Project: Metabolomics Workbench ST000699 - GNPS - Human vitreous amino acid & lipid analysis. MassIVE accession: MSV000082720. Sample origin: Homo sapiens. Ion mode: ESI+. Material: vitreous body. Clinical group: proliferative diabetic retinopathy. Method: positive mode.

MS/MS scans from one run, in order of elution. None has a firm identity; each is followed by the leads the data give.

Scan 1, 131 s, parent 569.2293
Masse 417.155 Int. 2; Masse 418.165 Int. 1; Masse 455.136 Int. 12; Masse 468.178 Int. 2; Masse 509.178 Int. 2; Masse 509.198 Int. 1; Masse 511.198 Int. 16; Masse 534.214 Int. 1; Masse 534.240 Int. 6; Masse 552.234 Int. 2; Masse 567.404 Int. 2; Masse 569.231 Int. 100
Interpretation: Ion formula probably C33H38KO6+. This ion alone may not settle the call.

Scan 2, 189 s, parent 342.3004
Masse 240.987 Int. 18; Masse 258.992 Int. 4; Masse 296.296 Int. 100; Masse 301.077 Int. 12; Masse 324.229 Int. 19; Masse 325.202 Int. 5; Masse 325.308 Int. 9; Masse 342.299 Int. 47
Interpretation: Mass differences fit CH2O2 to 296.296. Ion formula probably C20H40NO3+. This spectrum alone may not be enough to confirm it.

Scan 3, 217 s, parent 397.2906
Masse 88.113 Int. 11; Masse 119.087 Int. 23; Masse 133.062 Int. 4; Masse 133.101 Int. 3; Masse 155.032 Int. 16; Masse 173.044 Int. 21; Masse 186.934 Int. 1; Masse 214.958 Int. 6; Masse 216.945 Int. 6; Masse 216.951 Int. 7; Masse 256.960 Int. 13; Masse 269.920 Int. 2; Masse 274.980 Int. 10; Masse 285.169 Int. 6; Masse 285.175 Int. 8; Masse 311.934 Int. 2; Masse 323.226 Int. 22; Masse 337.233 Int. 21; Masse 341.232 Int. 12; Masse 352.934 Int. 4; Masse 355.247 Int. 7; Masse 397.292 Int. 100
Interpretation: Low-mass fragments fit 133.101 C10H13+, 88.113 C5H14N+.

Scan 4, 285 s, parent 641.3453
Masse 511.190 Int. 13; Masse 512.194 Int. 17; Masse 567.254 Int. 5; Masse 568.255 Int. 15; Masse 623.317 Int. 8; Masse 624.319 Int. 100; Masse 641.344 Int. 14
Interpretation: Mass differences fit NH3 to 624.319. Ranked ion formulas (unconfirmed): C39H46N4NaO3+ (score 0.21, explains 80%); C35H49N2O9+ (score 0.18, explains 74%); C35H50ClN4O5+ (score 0.09, explains 79%).

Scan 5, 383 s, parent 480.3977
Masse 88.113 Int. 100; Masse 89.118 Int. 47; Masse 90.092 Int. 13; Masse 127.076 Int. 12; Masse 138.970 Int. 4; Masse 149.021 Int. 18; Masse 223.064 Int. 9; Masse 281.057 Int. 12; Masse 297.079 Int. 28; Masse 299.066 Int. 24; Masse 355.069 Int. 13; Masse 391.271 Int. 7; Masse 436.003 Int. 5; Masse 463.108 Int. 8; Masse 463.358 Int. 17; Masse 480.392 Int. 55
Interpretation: Low-mass fragments fit 127.076 C7H11O2+, 90.092 C4H12NO+.

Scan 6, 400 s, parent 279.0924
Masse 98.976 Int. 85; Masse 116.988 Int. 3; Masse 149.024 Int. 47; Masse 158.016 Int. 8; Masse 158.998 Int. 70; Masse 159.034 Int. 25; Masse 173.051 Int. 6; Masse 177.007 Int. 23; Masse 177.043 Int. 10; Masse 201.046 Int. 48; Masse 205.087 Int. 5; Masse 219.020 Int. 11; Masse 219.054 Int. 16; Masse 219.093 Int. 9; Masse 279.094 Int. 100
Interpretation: Mass differences fit C6H6 to 201.046. Composition C18H16OP+; not identified further. Some main peaks are unassigned, so the spectrum may be mixed.

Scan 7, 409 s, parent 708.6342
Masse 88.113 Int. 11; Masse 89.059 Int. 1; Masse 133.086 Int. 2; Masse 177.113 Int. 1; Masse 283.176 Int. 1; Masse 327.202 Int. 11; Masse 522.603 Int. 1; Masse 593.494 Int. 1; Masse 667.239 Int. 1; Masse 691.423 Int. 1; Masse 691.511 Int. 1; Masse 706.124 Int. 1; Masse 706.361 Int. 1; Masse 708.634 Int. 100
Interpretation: Low-mass fragments fit 133.086 C6H13O3+, 88.113 C5H14N+. Commonly read as 133.086 (polyethylene glycol unit), though other structures fit.

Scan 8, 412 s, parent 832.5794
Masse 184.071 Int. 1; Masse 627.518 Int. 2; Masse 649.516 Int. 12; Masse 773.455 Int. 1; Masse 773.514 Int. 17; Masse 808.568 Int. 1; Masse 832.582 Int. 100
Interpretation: Likely formula C46H84NO8P ([M+Na]+, ion C46H84NNaO8P+). Class: Glycerophospholipids.

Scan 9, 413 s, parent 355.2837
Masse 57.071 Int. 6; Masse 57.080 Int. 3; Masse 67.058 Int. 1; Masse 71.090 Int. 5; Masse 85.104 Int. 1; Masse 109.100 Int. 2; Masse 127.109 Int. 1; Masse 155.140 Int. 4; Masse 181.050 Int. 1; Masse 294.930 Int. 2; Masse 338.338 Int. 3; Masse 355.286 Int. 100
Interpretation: Composition C21H39O4+; not identified further. A better scan would help confirm this.

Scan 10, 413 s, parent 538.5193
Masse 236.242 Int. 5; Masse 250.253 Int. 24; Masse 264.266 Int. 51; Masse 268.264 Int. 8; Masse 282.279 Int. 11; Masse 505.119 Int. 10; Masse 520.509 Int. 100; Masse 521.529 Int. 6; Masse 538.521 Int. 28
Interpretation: Mass differences fit H2O to 520.509. Tentatively the lipid Cer 34:1;O2 (C34H67NO3, [M+H]+).

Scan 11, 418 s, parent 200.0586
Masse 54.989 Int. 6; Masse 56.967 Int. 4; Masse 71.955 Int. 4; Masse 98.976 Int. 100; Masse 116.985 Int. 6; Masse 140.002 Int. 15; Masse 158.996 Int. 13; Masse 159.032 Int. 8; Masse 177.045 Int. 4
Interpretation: Probably not a sample metabolite as such: calcium adduct ion, CaC7H14NO3+.

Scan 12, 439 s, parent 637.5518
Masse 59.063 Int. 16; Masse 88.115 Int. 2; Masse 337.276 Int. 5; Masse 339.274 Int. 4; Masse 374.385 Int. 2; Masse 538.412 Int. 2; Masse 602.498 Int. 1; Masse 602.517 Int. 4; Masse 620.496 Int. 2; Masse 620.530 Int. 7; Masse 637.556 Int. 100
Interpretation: Mass differences fit H2O + NH3 to 602.517. Ion formula probably C38H73N2O5+.

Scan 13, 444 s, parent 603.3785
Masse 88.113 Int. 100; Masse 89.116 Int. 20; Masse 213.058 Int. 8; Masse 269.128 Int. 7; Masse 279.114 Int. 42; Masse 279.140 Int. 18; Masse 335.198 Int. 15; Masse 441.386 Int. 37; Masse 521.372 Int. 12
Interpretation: Low-mass fragments fit 88.113 C5H14N+. Ranked ion formulas (unconfirmed): C37H51N2O5+ (score 0.22, explains 82%).

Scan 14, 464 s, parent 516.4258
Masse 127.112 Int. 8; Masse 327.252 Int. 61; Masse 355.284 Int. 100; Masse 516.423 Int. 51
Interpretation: Ranked ion formulas (unconfirmed): C29H58NO6+ (score 0.83, explains 80%).

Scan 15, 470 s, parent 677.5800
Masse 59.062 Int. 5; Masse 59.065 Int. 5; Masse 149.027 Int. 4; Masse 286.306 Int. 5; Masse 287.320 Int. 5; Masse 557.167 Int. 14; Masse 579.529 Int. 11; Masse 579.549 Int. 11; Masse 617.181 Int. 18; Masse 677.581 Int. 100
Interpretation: Ion formula probably C41H77N2O5+. This ion alone may not settle the call.
